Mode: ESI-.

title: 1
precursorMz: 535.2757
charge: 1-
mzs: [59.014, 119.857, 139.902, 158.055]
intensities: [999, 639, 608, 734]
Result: Tentative composition C25H43O12-. Another ion of the same compound would help confirm this. Some main peaks are unassigned, so the spectrum may be mixed. Elutes at 10.5 min. CE 30.

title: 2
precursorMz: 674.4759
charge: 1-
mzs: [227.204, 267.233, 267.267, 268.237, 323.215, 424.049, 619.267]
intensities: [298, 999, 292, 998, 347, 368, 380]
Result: Likely the lipid PE 31:1 (C36H70NO8P, [M-H]-). Elutes at 10.6 min. CE 30.

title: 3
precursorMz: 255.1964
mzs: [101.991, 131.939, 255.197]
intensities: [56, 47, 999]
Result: Tentative composition C15H27O3-. This scan alone may not settle the call. The spectrum may be mixed. Elutes at 10.6 min. CE 30.

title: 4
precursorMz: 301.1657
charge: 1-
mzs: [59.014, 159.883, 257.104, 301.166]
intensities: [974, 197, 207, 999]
assignment: ["C2H3O2-", null, "C12H17O6- loss of C3H8", "precursor"]
Result: Tentative composition C15H25O6-. The spectrum may be mixed. Elutes at 10.6 min. CE 30.

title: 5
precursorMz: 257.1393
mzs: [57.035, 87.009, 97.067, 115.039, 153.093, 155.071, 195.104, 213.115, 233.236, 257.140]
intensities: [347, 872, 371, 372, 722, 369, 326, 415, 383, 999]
assignment: ["C3H5O-", "C3H3O3-", "C6H9O-", null, "C9H13O2-", "C8H11O3-", null, null, null, "precursor"]
Result: Tentative composition C13H21O5-. The spectrum may be mixed. Elutes at 10.6 min. CE 30.
Possible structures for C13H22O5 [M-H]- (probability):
  3,7-dihydroxy-4,8-dimethyl-5-oxoundec-10-enoic acid, C=CCC(C)C(O)CC(=O)C(C)C(O)CC(=O)O, p=0.10
  none of these, p=0.90

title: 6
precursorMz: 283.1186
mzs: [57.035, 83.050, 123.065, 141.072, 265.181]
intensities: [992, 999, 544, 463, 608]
assignment: ["C3H5O-", "C5H7O-", null, "C11H9-", null]
Result: Tentative composition C14H19O6-. The spectrum may be mixed. Elutes at 10.6 min. CE 30.

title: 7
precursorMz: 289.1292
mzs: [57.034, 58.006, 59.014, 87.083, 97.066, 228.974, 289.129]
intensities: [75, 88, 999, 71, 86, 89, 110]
assignment: ["C3H5O-", null, "C2H3O2-", null, "C6H9O-", null, "precursor"]
Result: Tentative composition C13H21O7-. The spectrum may be mixed. Elutes at 10.6 min. CE 30.

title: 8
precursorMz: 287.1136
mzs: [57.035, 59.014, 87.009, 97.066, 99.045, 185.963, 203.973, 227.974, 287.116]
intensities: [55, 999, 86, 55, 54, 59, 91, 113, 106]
assignment: ["C3H5O-", "C2H3O2-", "C3H3O3-", "C6H9O-", "C5H7O2-", null, null, null, "precursor"]
Result: Tentative composition C13H19O7-. The spectrum may be mixed. Elutes at 10.6 min. CE 30.

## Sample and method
MS platform: Thermo Orbitrap ID-X Tribrid
Study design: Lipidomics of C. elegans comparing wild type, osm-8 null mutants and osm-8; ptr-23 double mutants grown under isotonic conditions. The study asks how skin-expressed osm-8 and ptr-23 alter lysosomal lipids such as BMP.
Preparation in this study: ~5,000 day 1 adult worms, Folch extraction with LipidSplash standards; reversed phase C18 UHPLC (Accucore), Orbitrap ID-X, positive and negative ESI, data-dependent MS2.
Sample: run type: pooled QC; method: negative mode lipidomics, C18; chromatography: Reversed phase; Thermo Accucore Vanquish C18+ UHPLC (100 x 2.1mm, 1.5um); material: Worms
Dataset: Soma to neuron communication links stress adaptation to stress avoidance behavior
